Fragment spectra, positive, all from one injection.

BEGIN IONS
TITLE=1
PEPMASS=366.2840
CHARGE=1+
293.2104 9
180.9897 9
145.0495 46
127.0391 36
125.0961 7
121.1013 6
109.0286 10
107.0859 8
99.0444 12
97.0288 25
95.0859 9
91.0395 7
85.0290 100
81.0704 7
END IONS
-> Tentatively Lauryl glucoside, CCCCCCCCCCCCOC1OC(CO)C(O)C(O)C1O or a related isomer (C18H36O6, [M+NH4]+). Retention time: 293 s.
Fragment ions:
  145.0495 C6H9O4+
  127.0391 C6H7O3+
  125.0961 C8H13O+
  121.1013 C9H13+
  109.0286 C6H5O2+
  107.0859 C8H11+
  99.0444 C5H7O2+
  97.0288 C5H5O2+
  95.0859 C7H11+
  91.0395 C3H7O3+
  85.0290 C4H5O2+
  81.0704 C6H9+
Ranked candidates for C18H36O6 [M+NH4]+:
  34% Lauryl glucoside, CCCCCCCCCCCCOC1OC(CO)C(O)C(O)C1O
  4% 2-dodecan-2-yloxy-6-(hydroxymethyl)oxane-3,4,5-triol, CCCCCCCCCCC(C)OC1OC(CO)C(O)C(O)C1O
  62% other

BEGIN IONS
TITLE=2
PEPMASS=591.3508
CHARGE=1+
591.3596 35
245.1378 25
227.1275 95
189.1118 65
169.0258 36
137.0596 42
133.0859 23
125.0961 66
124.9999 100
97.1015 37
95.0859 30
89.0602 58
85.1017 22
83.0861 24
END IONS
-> C26H56O12P+; most likely C26H55O12P as [M+H]+. No structure assigned. A better scan would help confirm this. Retention time: 294 s.
Fragment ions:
  245.1378 C12H21O5+
  227.1275 C12H19O4+
  189.1118 C9H17O4+
  169.0258 C4H10O5P+
  137.0596 C8H9O2+
  125.0961 C8H13O+
  124.9999 C2H6O4P+
  97.1015 C7H13+
  95.0859 C7H11+
  89.0602 C4H9O2+
  85.1017 C6H13+
  83.0861 C6H11+
Ranked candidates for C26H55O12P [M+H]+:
  13% CCCCCCCCCCOCCOCCOCCOCCOCCOCCOCCOCCOP(=O)(O)O (in silico)
  87% other

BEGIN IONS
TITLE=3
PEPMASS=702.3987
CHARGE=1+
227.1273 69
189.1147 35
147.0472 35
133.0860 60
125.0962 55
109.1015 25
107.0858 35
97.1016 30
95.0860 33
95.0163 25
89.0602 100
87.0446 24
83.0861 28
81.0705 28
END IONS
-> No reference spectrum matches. No confident formula. By mass alone: 125.0962 C8H13O+, 109.1015 C8H13+, 107.0858 C8H11+, 97.1016 C7H13+, 95.0860 C7H11+, 89.0602 C4H9O2+, 87.0446 C4H7O2+, 83.0861 C6H11+, 81.0705 C6H9+. Retention time: 301 s.

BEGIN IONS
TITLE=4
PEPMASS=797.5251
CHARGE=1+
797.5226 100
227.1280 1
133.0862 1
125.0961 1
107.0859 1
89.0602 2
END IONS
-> Tentatively CCCCCCCCCCOCCOCCOCCOCCOCCOCCOCCOCCOCCOCCOCCOCCOCCOCCO or a related isomer (C38H78O15, [M+Na]+). This ion alone may not settle the call. Retention time: 311 s.
Fragment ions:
  797.5226 C38H78NaO15+ precursor
  227.1280 C12H19O4+
  125.0961 C8H13O+
  107.0859 C8H11+
  89.0602 C4H9O2+

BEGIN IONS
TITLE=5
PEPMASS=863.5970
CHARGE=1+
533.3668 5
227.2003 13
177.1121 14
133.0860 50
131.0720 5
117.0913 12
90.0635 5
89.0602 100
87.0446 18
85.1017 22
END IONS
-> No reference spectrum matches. No confident formula. By mass alone: 117.0913 C6H13O2+, 89.0602 C4H9O2+, 87.0446 C4H7O2+, 85.1017 C6H13+. Retention time: 313 s.

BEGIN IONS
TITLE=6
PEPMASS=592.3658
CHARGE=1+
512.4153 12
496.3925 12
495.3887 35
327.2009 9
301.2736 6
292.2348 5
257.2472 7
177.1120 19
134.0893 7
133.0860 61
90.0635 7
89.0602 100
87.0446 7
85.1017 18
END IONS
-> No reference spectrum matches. No confident formula. By mass alone: 89.0602 C4H9O2+, 87.0446 C4H7O2+, 85.1017 C6H13+. Retention time: 326 s.

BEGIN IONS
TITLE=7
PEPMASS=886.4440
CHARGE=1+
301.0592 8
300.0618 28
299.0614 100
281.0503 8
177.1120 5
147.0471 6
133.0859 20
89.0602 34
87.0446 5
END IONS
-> Likely siloxane background ion. Retention time: 332 s.

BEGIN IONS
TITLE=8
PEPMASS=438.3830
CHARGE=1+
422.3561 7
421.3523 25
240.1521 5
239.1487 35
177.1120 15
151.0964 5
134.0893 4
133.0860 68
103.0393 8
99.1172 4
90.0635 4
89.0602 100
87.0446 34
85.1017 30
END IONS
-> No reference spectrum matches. No confident formula. By mass alone: 103.0393 C4H7O3+, 89.0602 C4H9O2+, 87.0446 C4H7O2+, 85.1017 C6H13+. Retention time: 334 s.

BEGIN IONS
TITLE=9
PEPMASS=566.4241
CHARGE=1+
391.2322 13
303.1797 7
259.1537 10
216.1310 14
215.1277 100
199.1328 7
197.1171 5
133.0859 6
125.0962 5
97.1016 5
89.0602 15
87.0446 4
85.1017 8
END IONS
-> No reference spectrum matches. Formula candidates: C29H60NO9+ (score 0.08, explains 80%). By mass alone: 89.0602 C4H9O2+, 85.1017 C6H13+. Retention time: 335 s.

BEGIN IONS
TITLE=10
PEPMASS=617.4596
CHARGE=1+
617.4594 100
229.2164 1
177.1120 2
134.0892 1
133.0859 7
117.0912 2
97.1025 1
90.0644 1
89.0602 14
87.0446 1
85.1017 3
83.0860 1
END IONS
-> C32H66NaO9+; most likely C32H66O9 as [M+Na]+. No structure assigned. Likely class: Organooxygen compounds. This ion alone may not settle the call. Retention time: 353 s.
Fragment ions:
  617.4594 C32H66NaO9+ precursor
  229.2164 C14H29O2+
  117.0912 C6H13O2+
  87.0446 C4H7O2+
  85.1017 C6H13+
  83.0860 C6H11+

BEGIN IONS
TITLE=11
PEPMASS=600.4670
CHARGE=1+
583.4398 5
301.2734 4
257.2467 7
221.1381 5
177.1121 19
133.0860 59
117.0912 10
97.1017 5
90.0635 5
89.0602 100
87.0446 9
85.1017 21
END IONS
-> Tentatively CCCCCCCCCCOCC(C)OCC(C)OCCOCCOCCOCCOCCOCCOCCO or a related isomer (C30H62O10, [M+NH4]+). Retention time: 370 s.
Fragment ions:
  583.4398 C30H63O10+ loss of NH3
  301.2734 C18H37O3+
  257.2467 C16H33O2+
  221.1381 C10H21O5+
  177.1121 C8H17O4+
  117.0912 C6H13O2+
  97.1017 C7H13+
  89.0602 C4H9O2+
  87.0446 C4H7O2+
  85.1017 C6H13+
Ranked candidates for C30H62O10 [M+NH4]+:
  50% CCCCCCCCCCOCC(C)OCC(C)OCCOCCOCCOCCOCCOCCOCCO
  3% Polidocanol, CCCCCCCCCCCCOCCOCCOCCOCCOCCOCCOCCOCCOCCO
  47% other

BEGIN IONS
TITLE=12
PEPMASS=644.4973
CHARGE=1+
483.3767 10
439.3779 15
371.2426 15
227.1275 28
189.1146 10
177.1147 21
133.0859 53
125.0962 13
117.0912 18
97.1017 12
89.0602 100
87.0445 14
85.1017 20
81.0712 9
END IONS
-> The ion is C32H70NO11+. A better scan would help confirm this. Retention time: 399 s.
Fragment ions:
  227.1275 C12H19O4+
  189.1146 C12H15NO+•
  177.1147 C11H15NO+•
  125.0962 C8H13O+
  117.0912 C6H13O2+
  97.1017 C7H13+
  89.0602 C4H9O2+
  87.0445 C4H7O2+
  85.1017 C6H13+

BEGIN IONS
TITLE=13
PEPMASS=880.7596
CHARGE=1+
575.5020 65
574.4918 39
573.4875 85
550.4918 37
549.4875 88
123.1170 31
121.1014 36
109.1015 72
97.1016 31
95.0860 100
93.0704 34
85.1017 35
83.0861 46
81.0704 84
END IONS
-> C53H102NO8+; most likely C53H98O8 as [M+NH4]+. No structure assigned. Retention time: 410 s.
Fragment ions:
  575.5020 C37H67O4+
  549.4875 C35H65O4+
  123.1170 C9H15+
  121.1014 C9H13+
  109.1015 C8H13+
  97.1016 C7H13+
  95.0860 C7H11+
  93.0704 C7H9+
  85.1017 C6H13+
  83.0861 C6H11+
  81.0704 C6H9+

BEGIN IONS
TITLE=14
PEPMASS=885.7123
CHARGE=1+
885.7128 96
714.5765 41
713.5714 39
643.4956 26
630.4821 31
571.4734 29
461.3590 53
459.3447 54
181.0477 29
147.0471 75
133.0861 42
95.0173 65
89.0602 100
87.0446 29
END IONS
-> Tentative composition C53H98NaO8+. This ion alone may not settle the call. Retention time: 416 s.

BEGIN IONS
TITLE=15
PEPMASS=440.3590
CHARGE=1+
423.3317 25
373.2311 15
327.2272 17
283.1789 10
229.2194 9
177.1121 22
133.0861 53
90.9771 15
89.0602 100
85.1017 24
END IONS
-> Tentatively CCCCCCCCCCOCCOCCOCCOCCOCCOCCO or a related isomer (C22H46O7, [M+NH4]+). Likely class: Organooxygen compounds. Retention time: 439 s.
Fragment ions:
  423.3317 C22H47O7+ loss of NH3
  177.1121 C8H17O4+
  89.0602 C4H9O2+
  85.1017 C6H13+
Ranked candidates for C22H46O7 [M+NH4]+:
  32% CCCCCCCCCCOCCOCCOCCOCCOCCOCCO
  6% CC(C)CCCCCCCOCCOCCOCCOCCOCCOCCO
  62% other

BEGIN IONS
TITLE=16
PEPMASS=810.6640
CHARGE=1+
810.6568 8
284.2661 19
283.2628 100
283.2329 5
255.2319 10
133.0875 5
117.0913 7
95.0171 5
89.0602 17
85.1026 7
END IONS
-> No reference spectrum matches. No confident formula. By mass alone: 117.0913 C6H13O2+, 89.0602 C4H9O2+. Retention time: 451 s.

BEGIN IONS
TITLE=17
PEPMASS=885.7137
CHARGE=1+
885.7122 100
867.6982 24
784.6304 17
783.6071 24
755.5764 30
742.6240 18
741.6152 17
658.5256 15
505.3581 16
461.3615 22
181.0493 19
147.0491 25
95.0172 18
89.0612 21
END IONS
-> Tentative composition C53H98NaO8+. This ion alone may not settle the call. Retention time: 458 s.

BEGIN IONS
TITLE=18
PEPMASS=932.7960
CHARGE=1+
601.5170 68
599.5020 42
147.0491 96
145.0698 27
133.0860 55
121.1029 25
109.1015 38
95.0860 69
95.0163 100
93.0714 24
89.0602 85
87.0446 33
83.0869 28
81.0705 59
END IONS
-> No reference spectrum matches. No confident formula. By mass alone: 109.1015 C8H13+, 95.0860 C7H11+, 89.0602 C4H9O2+, 87.0446 C4H7O2+, 81.0705 C6H9+. Retention time: 463 s.

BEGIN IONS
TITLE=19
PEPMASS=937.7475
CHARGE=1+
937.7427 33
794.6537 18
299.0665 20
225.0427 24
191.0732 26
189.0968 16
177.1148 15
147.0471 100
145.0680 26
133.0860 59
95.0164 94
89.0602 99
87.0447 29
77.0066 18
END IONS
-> The ion is C57H102NaO8+. A better scan would help confirm this. Much of the strong signal is not assigned to this ion. Retention time: 463 s.

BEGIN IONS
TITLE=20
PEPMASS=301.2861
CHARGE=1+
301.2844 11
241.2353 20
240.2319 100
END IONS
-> [M+H]+ of C17H36N2O2; probably lauramidopropyl dimethylamine oxide, CCCCCCCCCCCC(=O)NCCC[N+](C)(C)[O-] or a near isomer. Retention time: 465 s.
Fragment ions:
  301.2844 C17H37N2O2+ precursor
  240.2319 C15H30NO+ loss of C2H7NO
Ranked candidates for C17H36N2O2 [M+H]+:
  76% lauramidopropyl dimethylamine oxide, CCCCCCCCCCCC(=O)NCCC[N+](C)(C)[O-]
  24% other

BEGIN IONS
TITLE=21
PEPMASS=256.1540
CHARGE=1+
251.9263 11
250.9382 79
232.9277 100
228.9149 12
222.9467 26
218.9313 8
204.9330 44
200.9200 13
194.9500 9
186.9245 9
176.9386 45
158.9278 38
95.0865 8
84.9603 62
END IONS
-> Likely inorganic or metal-containing ion. Retention time: 494 s.

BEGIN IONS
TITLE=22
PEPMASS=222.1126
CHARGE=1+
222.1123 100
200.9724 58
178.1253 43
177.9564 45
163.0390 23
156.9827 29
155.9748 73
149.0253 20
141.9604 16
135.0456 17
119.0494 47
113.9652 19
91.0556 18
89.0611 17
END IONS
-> The ion is C12H16NO3+. A better scan would help confirm this. Much of the strong signal is not assigned to this ion. Retention time: 540 s.

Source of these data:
Source given for the study: environmental samples
Acquired on: Q-Exactive
Preparation in this study: Swabs of environmental surfaces, extracted and analysed by untargeted LC-MS/MS on a Q-Exactive.
This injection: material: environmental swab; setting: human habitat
Title: MS Human Habitat Group 2
Repository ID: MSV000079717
